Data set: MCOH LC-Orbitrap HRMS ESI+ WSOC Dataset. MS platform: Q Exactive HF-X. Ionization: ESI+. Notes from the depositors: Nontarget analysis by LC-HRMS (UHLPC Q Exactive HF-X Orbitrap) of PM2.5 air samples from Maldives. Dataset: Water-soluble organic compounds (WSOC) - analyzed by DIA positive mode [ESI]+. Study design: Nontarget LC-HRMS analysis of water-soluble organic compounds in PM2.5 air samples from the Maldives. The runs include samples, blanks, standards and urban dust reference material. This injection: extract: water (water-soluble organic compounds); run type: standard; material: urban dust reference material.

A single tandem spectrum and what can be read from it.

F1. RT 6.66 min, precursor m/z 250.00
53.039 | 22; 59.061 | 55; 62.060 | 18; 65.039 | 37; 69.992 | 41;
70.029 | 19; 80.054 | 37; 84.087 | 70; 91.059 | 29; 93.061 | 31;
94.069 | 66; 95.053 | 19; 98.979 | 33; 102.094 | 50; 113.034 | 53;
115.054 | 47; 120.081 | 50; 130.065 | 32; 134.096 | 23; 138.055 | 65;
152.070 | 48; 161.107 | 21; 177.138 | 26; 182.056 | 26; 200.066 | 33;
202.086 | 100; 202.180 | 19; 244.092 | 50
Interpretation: Likely inorganic or metal-containing ion. This scan alone may not settle the call. Confidence 0.78.
